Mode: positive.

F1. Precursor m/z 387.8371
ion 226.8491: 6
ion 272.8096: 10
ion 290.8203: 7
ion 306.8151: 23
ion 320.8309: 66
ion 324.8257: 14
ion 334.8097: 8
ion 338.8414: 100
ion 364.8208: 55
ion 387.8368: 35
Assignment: Likely inorganic or metal-containing ion. Elutes at 8.2 min.

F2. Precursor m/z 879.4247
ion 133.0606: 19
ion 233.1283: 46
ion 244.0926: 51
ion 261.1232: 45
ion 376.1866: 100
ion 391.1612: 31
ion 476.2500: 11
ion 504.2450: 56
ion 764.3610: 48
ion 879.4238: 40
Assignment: No formula scored well. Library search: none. Elutes at 8.4 min.

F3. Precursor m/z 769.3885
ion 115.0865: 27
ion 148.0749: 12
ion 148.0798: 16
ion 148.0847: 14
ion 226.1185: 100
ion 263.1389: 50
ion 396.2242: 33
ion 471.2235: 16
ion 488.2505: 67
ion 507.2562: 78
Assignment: By mass alone: 115.0865 C5H11N2O+. No formula scored well. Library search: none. Elutes at 9.0 min.

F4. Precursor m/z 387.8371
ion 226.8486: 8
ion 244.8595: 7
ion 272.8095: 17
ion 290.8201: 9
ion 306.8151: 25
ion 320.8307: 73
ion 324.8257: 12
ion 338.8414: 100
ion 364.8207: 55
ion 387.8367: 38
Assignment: Likely inorganic or metal-containing ion. Elutes at 9.0 min.

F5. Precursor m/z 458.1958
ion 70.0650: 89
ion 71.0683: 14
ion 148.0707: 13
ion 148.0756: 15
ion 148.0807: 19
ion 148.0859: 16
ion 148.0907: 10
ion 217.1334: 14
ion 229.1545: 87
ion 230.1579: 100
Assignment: Ion C20H32N3O7S+, likely [M+H]+ of C20H31N3O7S; structure open. Likely class: Carboxylic acids and derivatives. This scan alone may not settle the call. Elutes at 9.3 min.
Peaks:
- 230.1579 = C12H24NOS+
- 229.1545 = C11H21N2O3+
- 217.1334 = C13H17N2O+
- 70.0650 = C4H8N+

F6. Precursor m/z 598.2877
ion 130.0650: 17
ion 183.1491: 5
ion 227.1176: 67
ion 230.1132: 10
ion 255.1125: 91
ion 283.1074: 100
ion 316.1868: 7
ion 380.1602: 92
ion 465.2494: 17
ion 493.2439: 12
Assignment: Ion C30H40N5O8+, likely [M+H]+ of C30H39N5O8; structure open. Elutes at 9.7 min.
Peaks:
- 493.2439 = C27H33N4O5+
- 465.2494 = C26H33N4O4+
- 380.1602 = C21H22N3O4+
- 316.1868 = C14H26N3O5+
- 283.1074 = C16H15N2O3+
- 255.1125 = C15H15N2O2+
- 230.1132 = C9H16N3O4+
- 227.1176 = C14H15N2O+
- 183.1491 = C10H19N2O+
- 130.0650 = C9H8N+

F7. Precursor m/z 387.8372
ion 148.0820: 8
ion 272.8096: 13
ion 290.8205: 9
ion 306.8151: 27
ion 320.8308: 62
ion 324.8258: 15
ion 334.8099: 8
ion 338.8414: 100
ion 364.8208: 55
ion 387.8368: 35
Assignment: Likely inorganic or metal-containing ion. Elutes at 9.8 min.

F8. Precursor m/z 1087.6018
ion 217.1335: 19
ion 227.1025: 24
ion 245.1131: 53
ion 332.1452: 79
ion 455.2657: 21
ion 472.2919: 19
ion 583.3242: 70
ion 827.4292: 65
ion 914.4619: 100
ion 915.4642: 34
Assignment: No formula scored well. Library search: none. Elutes at 9.8 min.

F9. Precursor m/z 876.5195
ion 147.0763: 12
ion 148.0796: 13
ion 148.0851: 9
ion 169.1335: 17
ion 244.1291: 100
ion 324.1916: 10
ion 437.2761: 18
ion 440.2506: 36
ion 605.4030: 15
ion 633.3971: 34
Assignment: By mass alone: 169.1335 C9H17N2O+, 147.0763 C5H11N2O3+. No formula scored well. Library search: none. Elutes at 9.9 min.

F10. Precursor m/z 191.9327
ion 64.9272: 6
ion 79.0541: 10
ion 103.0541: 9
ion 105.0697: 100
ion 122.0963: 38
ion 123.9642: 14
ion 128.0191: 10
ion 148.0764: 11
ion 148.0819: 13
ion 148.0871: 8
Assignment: No formula scored well. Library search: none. Elutes at 10.5 min.

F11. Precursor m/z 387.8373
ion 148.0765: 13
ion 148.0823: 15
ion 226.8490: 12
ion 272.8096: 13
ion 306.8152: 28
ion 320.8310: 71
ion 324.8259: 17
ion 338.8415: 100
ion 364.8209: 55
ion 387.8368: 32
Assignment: Likely inorganic or metal-containing ion. Elutes at 12.1 min.

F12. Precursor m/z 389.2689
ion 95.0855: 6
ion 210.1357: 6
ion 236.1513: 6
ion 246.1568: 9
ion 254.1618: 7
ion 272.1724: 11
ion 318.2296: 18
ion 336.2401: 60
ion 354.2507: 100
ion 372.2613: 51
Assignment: The ion is C24H37O4+. Some main peaks are unassigned, so the spectrum may be mixed. Elutes at 12.5 min.

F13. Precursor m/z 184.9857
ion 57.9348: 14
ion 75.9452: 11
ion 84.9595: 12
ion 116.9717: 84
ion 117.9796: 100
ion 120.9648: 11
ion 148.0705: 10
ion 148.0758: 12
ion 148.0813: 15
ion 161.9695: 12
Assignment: Likely inorganic or metal-containing ion. This scan alone may not settle the call. Elutes at 12.7 min.

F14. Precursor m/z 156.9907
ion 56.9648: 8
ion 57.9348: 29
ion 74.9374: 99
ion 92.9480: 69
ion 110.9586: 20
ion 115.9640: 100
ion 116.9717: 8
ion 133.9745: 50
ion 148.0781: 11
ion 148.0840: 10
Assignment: Likely inorganic or metal-containing ion. Elutes at 12.7 min.

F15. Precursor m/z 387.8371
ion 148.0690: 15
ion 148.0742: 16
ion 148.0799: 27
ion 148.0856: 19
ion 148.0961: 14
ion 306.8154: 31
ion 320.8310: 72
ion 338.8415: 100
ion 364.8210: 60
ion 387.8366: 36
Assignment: Likely inorganic or metal-containing ion. Elutes at 12.9 min.

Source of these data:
Source: Escherichia coli
Mass spectrometer: Orbitrap Fusion Lumos
Preparation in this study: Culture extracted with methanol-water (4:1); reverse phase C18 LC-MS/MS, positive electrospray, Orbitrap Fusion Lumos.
Treatment: untreated
Material: bacterial culture
Extract: methanol-water (4:1)
Bile acid set: unconjugated (CD)
Method: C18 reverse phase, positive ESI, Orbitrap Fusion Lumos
Strain: BL21(DE3)
Genotype: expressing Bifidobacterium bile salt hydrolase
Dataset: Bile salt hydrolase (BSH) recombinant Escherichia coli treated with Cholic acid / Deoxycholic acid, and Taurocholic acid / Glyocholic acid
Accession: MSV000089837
